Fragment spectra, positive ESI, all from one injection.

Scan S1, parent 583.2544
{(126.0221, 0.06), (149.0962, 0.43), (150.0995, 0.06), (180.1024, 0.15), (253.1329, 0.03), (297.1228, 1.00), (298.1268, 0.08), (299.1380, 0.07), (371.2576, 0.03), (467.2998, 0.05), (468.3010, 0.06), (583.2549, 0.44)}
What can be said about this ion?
Best ion formula, uncertain: C33H35N4O6+. Confidence 0.66. Retention time: 4.3 min.
Ranked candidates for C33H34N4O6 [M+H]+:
- 0.10 C=CC1=C(C)C(=O)NC1=Cc1[nH]c(Cc2[nH]c3c(c2CCC(=O)O)C(C)C2=C(C=C)C(=O)NC2=C3)c(CCC(=O)O)c1C
- 0.90 not listed
Fragment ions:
- 583.2549 precursor
- 299.1380 C17H19N2O3+
- 297.1228 C17H17N2O3+
- 180.1024 C10H14NO2+
- 149.0962 C10H13O+

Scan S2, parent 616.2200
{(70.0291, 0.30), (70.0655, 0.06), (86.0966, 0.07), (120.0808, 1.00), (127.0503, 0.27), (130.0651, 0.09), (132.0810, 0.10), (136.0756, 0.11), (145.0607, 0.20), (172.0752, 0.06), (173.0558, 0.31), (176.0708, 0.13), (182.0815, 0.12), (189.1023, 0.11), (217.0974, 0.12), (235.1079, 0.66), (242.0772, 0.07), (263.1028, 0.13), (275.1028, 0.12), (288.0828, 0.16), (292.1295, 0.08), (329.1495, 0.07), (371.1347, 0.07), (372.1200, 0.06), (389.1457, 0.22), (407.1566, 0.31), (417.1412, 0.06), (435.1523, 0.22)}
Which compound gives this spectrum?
Low-mass fragments fit 173.0558 C6H9N2O4+, 145.0607 C5H9N2O3+, 132.0810 C9H10N+, 130.0651 C9H8N+, 127.0503 C5H7N2O2+, 120.0808 C8H10N+, 86.0966 C5H12N+, 70.0655 C4H8N+, 70.0291 C3H4NO+. Possible markers: 120.0808 (phenylalanine immonium). Retention time: 2.2 min.

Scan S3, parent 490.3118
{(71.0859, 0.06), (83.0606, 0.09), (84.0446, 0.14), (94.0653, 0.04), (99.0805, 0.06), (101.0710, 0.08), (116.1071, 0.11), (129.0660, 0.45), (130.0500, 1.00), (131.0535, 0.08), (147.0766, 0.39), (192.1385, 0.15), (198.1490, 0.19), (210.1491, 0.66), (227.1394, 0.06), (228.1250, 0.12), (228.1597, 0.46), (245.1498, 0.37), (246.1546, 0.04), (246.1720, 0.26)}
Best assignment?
Best ion formula, uncertain: C23H44N3O8+. Confidence 0.53. Retention time: 2.0 min.
Fragment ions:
- 246.1720 C15H22N2O+•
- 245.1498 C11H21N2O4+
- 228.1597 C12H22NO3+
- 228.1250 C14H16N2O+•
- 227.1394 C11H19N2O3+
- 210.1491 C12H20NO2+
- 198.1490 C11H20NO2+
- 192.1385 C12H18NO+
- 147.0766 C5H11N2O3+
- 130.0500 C5H8NO3+
- 129.0660 C5H9N2O2+
- 116.1071 C6H14NO+
- 101.0710 C4H9N2O+
- 99.0805 C6H11O+
- 84.0446 C4H6NO+
- 83.0606 C4H7N2+
- 71.0859 C5H11+

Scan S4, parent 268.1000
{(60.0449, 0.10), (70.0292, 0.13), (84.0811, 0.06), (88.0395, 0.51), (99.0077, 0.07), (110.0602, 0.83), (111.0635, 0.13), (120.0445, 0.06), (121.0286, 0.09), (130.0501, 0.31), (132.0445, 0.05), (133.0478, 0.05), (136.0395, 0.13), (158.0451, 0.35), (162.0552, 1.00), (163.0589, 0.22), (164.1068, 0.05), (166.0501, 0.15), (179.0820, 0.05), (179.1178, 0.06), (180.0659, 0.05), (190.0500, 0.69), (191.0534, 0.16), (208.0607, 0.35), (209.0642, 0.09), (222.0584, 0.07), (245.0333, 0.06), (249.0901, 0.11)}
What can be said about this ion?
Best ion formula, uncertain: C13H18NO3S+. Confidence 0.55. Retention time: 1.2 min.
Fragment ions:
- 222.0584 C11H12NO2S+ (loss of C2H6O)
- 190.0500 C10H8NO3+ (loss of C3H10S)
- 180.0659 C9H10NO3+ (loss of C4H8S)
- 166.0501 C8H8NO3+
- 164.1068 C10H14NO+
- 162.0552 C9H8NO2+
- 136.0395 C7H6NO2+
- 132.0445 C8H6NO+
- 130.0501 C5H8NO3+
- 121.0286 C7H5O2+
- 120.0445 C7H6NO+
- 110.0602 C6H8NO+
- 99.0077 C4H3O3+
- 88.0395 C3H6NO2+
- 84.0811 C5H10N+
- 70.0292 C3H4NO+
- 60.0449 C2H6NO+

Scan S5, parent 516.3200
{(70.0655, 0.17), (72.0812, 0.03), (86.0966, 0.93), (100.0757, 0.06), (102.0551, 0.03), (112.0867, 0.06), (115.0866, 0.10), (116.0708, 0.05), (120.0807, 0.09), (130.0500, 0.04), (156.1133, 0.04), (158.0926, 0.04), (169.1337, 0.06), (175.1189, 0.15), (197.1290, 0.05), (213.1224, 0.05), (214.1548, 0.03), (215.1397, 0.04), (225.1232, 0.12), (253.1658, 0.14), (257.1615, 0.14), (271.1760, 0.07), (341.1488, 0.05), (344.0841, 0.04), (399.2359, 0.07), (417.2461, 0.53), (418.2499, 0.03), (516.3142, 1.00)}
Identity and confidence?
Low-mass fragments fit 169.1337 C9H17N2O+, 120.0807 C8H10N+, 116.0708 C5H10NO2+, 115.0866 C5H11N2O+, 112.0867 C5H10N3+, 100.0757 C5H10NO+, 86.0966 C5H12N+, 70.0655 C4H8N+. Possible markers: 86.0966 (leucine or isoleucine immonium), 70.0655 (proline immonium). Retention time: 2.2 min.

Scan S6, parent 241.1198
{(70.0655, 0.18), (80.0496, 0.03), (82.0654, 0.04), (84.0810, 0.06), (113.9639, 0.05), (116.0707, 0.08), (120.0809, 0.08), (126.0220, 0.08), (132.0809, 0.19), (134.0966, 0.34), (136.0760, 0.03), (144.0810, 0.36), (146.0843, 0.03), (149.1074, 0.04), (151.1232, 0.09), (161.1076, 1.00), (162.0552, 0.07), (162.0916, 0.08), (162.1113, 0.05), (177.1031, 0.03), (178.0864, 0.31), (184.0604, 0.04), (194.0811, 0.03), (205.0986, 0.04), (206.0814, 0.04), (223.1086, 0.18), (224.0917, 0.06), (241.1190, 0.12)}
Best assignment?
Likely formula C11H16N2O4 ([M+H]+, ion C11H17N2O4+). Confidence 0.70. Retention time: 0.7 min.
Fragment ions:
- 241.1190 precursor
- 224.0917 C11H14NO4+ (loss of NH3)
- 223.1086 C11H15N2O3+ (loss of H2O)
- 206.0814 C11H12NO3+ (loss of H2O + NH3)
- 178.0864 C10H12NO2+ (loss of CH5NO2)
- 162.0916 C10H12NO+ (loss of CH5NO3)
- 162.0552 C9H8NO2+ (loss of C2H9NO2)
- 161.1076 C10H13N2+ (loss of CH4O4)
- 151.1232 C9H15N2+ (loss of C2H2O4)
- 149.1074 C9H13N2+ (loss of C2H4O4)
- 144.0810 C10H10N+ (loss of CH7NO4)
- 134.0966 C9H12N+
- 132.0809 C9H10N+
- 120.0809 C8H10N+
- 116.0707 C5H10NO2+
- 84.0810 C5H10N+
- 82.0654 C5H8N+
- 70.0655 C4H8N+

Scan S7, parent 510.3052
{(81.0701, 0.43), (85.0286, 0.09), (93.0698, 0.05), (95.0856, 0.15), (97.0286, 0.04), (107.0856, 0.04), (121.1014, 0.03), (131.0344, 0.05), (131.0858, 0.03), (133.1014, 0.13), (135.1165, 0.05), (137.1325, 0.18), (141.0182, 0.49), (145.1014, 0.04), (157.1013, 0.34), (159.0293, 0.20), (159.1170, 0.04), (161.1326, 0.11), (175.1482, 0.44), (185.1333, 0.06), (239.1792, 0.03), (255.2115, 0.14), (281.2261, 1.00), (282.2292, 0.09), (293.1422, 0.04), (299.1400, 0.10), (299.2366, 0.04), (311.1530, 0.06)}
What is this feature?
Ranked ion formulas (unconfirmed): C27H44NO8+ 0.65. Under C27H44NO8+: fragment formulas: 299.2366 C21H31O+, 281.2261 C21H29+, 255.2115 C19H27+, 185.1333 C14H17+, 175.1482 C13H19+, 161.1326 C12H17+, 159.1170 C12H15+, 159.0293 C6H7O5+, 157.1013 C12H13+, 145.1014 C11H13+, 141.0182 C6H5O4+, 137.1325 C10H17+, 135.1165 C10H15+, 133.1014 C10H13+, 131.0344 C5H7O4+, 95.0856 C7H11+, 93.0698 C7H9+, 85.0286 C4H5O2+, 81.0701 C6H9+. Retention time: 4.7 min.

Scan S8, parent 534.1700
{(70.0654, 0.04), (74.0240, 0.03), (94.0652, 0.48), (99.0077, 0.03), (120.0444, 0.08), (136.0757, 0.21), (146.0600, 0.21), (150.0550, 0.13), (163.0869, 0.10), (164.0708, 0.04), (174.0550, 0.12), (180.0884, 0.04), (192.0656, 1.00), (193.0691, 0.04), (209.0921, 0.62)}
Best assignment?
Low-mass fragments fit 136.0757 C8H10NO+, 94.0652 C6H8N+. Possible markers: 136.0757 (tyrosine immonium). Retention time: 0.6 min.

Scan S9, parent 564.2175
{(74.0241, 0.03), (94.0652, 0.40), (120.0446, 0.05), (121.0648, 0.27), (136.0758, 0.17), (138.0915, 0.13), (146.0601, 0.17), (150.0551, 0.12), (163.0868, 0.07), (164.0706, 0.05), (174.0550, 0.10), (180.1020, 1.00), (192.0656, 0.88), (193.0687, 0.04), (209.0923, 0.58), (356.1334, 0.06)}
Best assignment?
Low-mass fragments fit 138.0915 C8H12NO+, 136.0758 C8H10NO+, 121.0648 C8H9O+, 94.0652 C6H8N+. Possible markers: 136.0758 (tyrosine immonium). Retention time: 0.7 min.

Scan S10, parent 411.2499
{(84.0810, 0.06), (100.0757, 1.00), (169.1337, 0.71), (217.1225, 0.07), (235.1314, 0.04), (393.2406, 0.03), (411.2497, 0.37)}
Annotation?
Best ion formula, uncertain: C21H35N2O6+. Confidence 0.53. Retention time: 2.4 min.
Fragment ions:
- 411.2497 precursor
- 217.1225 C14H17O2+
- 169.1337 C9H17N2O+
- 100.0757 C5H10NO+
- 84.0810 C5H10N+

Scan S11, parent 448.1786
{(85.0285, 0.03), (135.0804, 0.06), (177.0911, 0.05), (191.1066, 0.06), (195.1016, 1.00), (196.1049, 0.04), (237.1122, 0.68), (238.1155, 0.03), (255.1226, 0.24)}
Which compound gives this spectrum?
Best ion formula, uncertain: C17H31NNaO11+. Another ion of the same compound would help confirm this. Confidence 0.61. Retention time: 3.0 min.
Fragment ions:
- 255.1226 C13H19O5+
- 237.1122 C13H17O4+
- 195.1016 C11H15O3+
- 191.1066 C12H15O2+
- 177.0911 C11H13O2+
- 135.0804 C9H11O+

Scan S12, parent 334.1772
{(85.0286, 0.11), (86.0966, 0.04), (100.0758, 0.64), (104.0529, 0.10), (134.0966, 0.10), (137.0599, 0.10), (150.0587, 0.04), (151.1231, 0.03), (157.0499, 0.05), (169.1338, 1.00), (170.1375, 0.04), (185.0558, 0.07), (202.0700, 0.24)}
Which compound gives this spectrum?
Low-mass fragments fit 169.1338 C9H17N2O+, 134.0966 C9H12N+, 100.0758 C5H10NO+, 85.0286 C4H5O2+. Retention time: 0.7 min.

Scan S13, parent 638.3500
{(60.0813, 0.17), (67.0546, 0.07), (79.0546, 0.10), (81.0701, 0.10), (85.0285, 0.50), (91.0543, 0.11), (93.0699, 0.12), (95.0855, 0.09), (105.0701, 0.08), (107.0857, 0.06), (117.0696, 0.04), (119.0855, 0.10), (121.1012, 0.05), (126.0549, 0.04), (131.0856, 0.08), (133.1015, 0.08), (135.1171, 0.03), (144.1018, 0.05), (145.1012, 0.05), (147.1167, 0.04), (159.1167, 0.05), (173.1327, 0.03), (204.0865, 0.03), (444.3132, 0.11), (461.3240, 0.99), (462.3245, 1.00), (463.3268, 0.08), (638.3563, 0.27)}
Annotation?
Likely formula C33H51NO11 ([M+H]+, ion C33H52NO11+). Retention time: 3.7 min.

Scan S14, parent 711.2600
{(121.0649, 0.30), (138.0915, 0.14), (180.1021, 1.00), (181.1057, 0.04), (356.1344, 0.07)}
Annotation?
Best ion formula, uncertain: C32H43N2O16+. Another ion of the same compound would help confirm this. Confidence 0.70. Retention time: 0.8 min.
Fragment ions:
- 356.1344 C16H22NO8+
- 180.1021 C10H14NO2+
- 138.0915 C8H12NO+
- 121.0649 C8H9O+

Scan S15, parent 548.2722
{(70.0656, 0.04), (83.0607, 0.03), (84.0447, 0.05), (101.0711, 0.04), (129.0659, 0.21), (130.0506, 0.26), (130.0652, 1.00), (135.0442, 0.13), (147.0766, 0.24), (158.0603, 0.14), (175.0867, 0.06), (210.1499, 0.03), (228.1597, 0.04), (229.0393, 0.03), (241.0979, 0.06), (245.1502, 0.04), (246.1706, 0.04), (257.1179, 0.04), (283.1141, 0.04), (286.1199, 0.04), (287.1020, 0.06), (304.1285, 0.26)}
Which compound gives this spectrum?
Low-mass fragments fit 147.0766 C5H11N2O3+, 130.0652 C9H8N+, 130.0506 C5H8NO3+, 129.0659 C5H9N2O2+. Possible markers: 130.0652 (indole methylene). Retention time: 2.0 min.

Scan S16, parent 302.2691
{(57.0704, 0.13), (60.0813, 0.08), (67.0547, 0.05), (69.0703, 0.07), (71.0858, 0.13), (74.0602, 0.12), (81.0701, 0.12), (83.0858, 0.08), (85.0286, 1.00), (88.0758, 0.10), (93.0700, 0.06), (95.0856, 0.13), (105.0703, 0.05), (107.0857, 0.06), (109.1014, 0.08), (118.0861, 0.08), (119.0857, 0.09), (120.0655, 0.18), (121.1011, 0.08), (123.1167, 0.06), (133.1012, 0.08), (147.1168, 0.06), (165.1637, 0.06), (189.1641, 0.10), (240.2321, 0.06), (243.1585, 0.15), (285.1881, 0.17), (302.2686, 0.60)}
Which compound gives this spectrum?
Best ion formula, uncertain: C17H36NO3+. Confidence 0.70. Retention time: 4.4 min.
Fragment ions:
- 302.2686 precursor
- 240.2321 C15H30NO+ (loss of C2H6O2)
- 189.1641 C14H21+
- 165.1637 C12H21+
- 147.1168 C11H15+
- 133.1012 C10H13+
- 123.1167 C9H15+
- 121.1011 C9H13+
- 120.0655 C4H10NO3+
- 119.0857 C9H11+
- 118.0861 C5H12NO2+
- 109.1014 C8H13+
- 107.0857 C8H11+
- 105.0703 C8H9+
- 95.0856 C7H11+
- 93.0700 C7H9+
- 88.0758 C4H10NO+
- 85.0286 C4H5O2+
- 83.0858 C6H11+
- 81.0701 C6H9+
- 74.0602 C3H8NO+
- 71.0858 C5H11+
- 69.0703 C5H9+
- 67.0547 C5H7+
- 60.0813 C3H10N+
- 57.0704 C4H9+

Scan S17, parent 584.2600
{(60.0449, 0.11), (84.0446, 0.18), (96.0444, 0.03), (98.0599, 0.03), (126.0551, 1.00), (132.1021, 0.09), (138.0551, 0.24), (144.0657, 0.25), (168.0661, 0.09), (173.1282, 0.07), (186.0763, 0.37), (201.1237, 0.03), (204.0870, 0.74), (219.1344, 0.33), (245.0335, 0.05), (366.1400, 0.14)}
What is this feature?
Low-mass fragments fit 168.0661 C8H10NO3+, 144.0657 C6H10NO3+, 138.0551 C7H8NO2+, 132.1021 C6H14NO2+, 126.0551 C6H8NO2+, 84.0446 C4H6NO+, 60.0449 C2H6NO+. Possible markers: 84.0446 (glutamate or glutamine fragment). Ranked ion formulas (unconfirmed): C30H38N3O9+ 0.10. Retention time: 1.0 min.

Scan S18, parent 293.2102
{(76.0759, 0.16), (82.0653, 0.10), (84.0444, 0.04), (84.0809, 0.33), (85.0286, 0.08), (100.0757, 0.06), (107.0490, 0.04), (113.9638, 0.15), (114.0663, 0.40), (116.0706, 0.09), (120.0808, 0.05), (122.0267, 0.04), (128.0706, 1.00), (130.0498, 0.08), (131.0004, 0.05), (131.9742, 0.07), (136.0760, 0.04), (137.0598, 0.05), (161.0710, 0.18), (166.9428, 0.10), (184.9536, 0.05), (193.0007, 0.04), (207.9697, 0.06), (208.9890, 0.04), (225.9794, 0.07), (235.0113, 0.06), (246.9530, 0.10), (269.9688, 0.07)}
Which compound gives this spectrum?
Low-mass fragments fit 114.0663 C4H8N3O+, 100.0757 C5H10NO+, 85.0286 C4H5O2+, 84.0809 C5H10N+, 82.0653 C5H8N+, 76.0759 C3H10NO+. Possible markers: 84.0809 (lysine or pipecolate immonium). Retention time: 0.5 min.

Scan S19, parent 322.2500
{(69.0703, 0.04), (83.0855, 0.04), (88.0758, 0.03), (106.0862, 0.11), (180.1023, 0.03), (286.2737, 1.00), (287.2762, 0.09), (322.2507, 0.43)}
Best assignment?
Losses from the precursor: HCl to 286.2737. Low-mass fragments fit 106.0862 C4H12NO2+. Retention time: 4.5 min.

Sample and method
Species: Homo sapiens
Mass spectrometer: Q Exactive
Preparation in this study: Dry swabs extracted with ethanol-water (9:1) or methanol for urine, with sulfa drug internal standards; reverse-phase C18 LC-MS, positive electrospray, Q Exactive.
This injection: clinical group: healthy; method: C18 positive ESI, Q Exactive; extract: methanol; material: urine
Study: Amerindians UrbanizationGradient
Tags: feces, urine, skin, urban
Repository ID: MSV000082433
